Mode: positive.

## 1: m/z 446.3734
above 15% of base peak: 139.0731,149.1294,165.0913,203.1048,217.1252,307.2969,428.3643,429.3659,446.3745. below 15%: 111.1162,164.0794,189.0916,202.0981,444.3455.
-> Low-mass fragments fit 111.1162 C8H15+. Candidate ion formulas, none certain: C27H48N3O2+ (score 0.85, explains 81%). Top candidate: [M+H]+ of C27H47N3O2. Retention 9.2 min.

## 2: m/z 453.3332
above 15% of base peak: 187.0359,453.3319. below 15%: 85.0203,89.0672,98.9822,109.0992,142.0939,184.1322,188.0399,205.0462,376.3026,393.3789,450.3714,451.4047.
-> Composition C30H45O3+; not identified further. A better scan would help confirm this. Retention 9.2 min.

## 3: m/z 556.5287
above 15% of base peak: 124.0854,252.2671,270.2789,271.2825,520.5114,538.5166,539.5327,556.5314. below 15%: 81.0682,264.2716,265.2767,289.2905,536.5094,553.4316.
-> Neutral losses: H2O to 538.5166. Assigned ions: 538.5166 C34H68NO3+, 270.2789 C17H36NO+, 252.2671 C17H34N+, 81.0682 C6H9+. Best ion formula, uncertain: C34H70NO4+. Retention 9.2 min.

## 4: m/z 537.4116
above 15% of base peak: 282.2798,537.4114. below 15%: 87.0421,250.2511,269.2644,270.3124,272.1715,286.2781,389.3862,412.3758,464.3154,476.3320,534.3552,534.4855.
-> Best ion formula, uncertain: C30H58NaO6+. Another ion of the same compound would help confirm this. Retention 9.2 min.

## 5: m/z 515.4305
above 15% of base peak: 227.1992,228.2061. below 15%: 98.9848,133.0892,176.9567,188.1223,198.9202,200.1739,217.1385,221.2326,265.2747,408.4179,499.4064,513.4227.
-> Likely formula C30H58O6 ([M+H]+, ion C30H59O6+). A better scan would help confirm this. Retention 9.3 min.
Candidates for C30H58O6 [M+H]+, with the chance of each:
2-[2-(2-dodecanoyloxyethoxy)ethoxy]ethyl dodecanoate, CCCCCCCCCCCC(=O)OCCOCCOCCOC(=O)CCCCCCCCCCC: 0.41
not listed: 0.59

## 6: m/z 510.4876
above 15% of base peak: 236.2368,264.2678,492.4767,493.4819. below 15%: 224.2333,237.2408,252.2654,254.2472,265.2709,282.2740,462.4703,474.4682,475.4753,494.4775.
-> Neutral losses: H2O to 492.4767. Tentatively the lipid Cer 32:1;O2 (C32H63NO3, [M+H]+). Retention 9.3 min.

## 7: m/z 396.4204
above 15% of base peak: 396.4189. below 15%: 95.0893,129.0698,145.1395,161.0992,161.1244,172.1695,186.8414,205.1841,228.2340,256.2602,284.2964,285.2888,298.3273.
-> Best ion formula, uncertain: C26H54NO+. A better scan would help confirm this. Retention 9.4 min.

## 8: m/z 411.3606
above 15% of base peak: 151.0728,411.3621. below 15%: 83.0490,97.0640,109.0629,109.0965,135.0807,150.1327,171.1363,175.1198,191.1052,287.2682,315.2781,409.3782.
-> Composition C29H47O+; not identified further. A better scan would help confirm this. Retention 9.4 min.

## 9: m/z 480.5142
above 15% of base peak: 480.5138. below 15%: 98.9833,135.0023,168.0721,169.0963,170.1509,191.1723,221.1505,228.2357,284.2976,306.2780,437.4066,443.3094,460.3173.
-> Best ion formula, uncertain: C32H66NO+. A better scan would help confirm this. Retention 9.4 min.

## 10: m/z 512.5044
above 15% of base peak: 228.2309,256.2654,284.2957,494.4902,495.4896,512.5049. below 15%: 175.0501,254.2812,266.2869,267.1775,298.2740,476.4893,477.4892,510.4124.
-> Neutral losses: H2O to 494.4902. Probably Cer 32:0;O2, C32H65NO3, as [M+H]+. Retention 9.5 min.

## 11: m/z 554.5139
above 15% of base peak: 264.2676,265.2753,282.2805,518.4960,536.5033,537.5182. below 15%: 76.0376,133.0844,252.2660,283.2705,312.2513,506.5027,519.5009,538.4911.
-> Neutral losses: H2O to 536.5033. Peaks explained: 536.5033 C34H66NO3+, 264.2676 C18H34N+. Likely formula C34H67NO4 ([M+H]+, ion C34H68NO4+). Retention 9.5 min.

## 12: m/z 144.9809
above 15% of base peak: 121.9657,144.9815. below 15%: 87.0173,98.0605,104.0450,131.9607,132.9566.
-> Best ion formula, uncertain: C2H7ClO3P+. A better scan would help confirm this. Some main peaks are unassigned, so the spectrum may be mixed. Retention 9.5 min.

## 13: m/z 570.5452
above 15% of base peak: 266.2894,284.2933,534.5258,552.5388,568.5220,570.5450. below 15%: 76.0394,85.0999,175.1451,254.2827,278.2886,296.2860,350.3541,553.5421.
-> Neutral losses: 2 H2O to 534.5258. Fragments: 534.5258 C35H68NO2+, 284.2933 C18H38NO+, 254.2827 C17H36N+. Best ion formula, uncertain: C35H72NO4+. Retention 9.5 min.

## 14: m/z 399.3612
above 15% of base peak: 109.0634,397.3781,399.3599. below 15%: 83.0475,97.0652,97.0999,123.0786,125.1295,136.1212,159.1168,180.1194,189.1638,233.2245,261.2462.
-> Best ion formula, uncertain: C28H47O+. Retention 9.6 min.
Candidates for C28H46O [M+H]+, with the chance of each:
CCC(C)CCCC(C)C1CCC2C3CCC4=CC(=O)CCC4(C)C3CCC12C: 0.29
CC(C)CCCC(C)C1CCC2C3C(C)CC4=CC(=O)CCC4(C)C3CCC12C: 0.06
campest-4-en-3-one, CC(C)C(C)CCC(C)C1CCC2C3CCC4=CC(=O)CCC4(C)C3CCC12C: 0.06
CCC(CCCC(C)C)C1CCC2C3CCC4=CC(=O)CCC4(C)C3CCC12C: 0.03
not listed: 0.56

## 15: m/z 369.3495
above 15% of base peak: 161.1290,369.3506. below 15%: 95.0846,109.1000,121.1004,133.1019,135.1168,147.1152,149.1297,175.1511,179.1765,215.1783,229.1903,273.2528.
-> [M+H-H2O]+ of C27H46O; best candidate, uncertain: Cholesterol, CC(C)CCCC(C)C1CCC2C3CC=C4CC(O)CCC4(C)C3CCC12C. Retention 9.6 min.

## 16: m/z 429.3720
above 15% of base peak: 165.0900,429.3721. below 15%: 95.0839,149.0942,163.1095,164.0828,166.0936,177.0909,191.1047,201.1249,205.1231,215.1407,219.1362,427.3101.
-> Assigned ions: 165.0900 C10H13O2+, 163.1095 C11H15O+, 149.0942 C10H13O+. Likely formula C29H48O2 ([M+H]+, ion C29H49O2+). Class: Prenol lipids. Retention 9.7 min.
Candidates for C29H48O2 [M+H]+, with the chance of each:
C=C(C)CCCC(C)CCCC(C)CCCC1(C)CCc2c(C)c(O)c(C)c(C)c2O1: 0.30
C=C(C)C(CCC(C)CCCC(C)C)CCC1(C)CCc2c(C)c(O)c(C)c(C)c2O1: 0.03
not listed: 0.67

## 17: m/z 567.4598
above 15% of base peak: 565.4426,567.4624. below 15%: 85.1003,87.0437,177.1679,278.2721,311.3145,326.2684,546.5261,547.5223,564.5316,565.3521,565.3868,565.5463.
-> Best ion formula, uncertain: C34H63O6+. Retention 9.7 min.

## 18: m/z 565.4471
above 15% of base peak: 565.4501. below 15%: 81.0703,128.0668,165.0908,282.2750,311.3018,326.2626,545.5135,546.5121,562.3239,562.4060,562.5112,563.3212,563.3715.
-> Low-mass fragments fit 81.0703 C6H9+. Retention 9.7 min.

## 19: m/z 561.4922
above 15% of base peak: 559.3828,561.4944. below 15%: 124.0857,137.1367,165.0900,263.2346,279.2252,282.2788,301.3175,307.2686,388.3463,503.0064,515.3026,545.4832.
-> No annotation. Retention 9.8 min.

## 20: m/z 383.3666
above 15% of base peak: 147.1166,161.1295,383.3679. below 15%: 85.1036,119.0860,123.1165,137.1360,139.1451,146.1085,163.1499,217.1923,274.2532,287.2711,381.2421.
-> Best ion formula, uncertain: C28H47+. Retention 9.9 min.

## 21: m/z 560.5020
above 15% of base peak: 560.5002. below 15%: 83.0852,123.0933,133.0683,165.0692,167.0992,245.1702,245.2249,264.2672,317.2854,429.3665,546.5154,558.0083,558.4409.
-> Best ion formula, uncertain: C36H66NO3+. A better scan would help confirm this. Retention 9.9 min.

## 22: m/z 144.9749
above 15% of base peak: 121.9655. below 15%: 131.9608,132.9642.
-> Likely inorganic or metal-containing ion. A better scan would help confirm this. Retention 9.9 min.

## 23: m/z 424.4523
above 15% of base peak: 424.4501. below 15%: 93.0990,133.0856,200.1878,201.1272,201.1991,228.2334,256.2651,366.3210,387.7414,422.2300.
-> Best ion formula, uncertain: C28H58NO+. A better scan would help confirm this. Retention 9.9 min.

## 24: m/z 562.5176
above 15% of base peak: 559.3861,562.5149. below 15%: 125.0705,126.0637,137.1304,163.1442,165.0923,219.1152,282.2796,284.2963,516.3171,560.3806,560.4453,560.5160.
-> Composition C36H68NO3+; not identified further. A better scan would help confirm this. Retention 10.2 min.

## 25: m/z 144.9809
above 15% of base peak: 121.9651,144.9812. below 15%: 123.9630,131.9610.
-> Likely inorganic or metal-containing ion. Retention 10.3 min.

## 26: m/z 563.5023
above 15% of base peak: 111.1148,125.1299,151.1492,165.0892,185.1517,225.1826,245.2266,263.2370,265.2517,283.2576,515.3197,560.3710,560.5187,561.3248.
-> Fragment formulas: 263.2370 C18H31O+, 245.2266 C18H29+. Best ion formula, uncertain: C36H67O4+. Retention 10.3 min.

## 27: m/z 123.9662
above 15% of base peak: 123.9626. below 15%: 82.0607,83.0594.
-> Likely inorganic or metal-containing ion. A better scan would help confirm this. Retention 10.4 min.

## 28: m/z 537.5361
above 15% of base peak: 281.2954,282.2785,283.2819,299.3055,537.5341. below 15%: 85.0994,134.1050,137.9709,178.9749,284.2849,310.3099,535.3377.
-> Tentatively N-[2-(hexadecanoylamino)ethyl]hexadecanamide, CCCCCCCCCCCCCCCC(=O)NCCNC(=O)CCCCCCCCCCCCCCC or a related isomer (C34H68N2O2, [M+H]+). Class: Fatty Acyls. Retention 10.5 min.
Candidates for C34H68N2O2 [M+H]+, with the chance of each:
N-[2-(hexadecanoylamino)ethyl]hexadecanamide, CCCCCCCCCCCCCCCC(=O)NCCNC(=O)CCCCCCCCCCCCCCC: 0.65
not listed: 0.35

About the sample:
Organism or sample type: Homo sapiens
Instrument: maXis
Study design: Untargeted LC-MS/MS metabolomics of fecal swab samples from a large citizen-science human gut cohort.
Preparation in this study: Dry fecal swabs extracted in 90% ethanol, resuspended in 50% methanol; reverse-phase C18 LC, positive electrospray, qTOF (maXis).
Material: feces
Extract: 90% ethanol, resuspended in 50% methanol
Clinical group: unhealthy (not otherwise specified)
Project: AmericanGut3K dataset
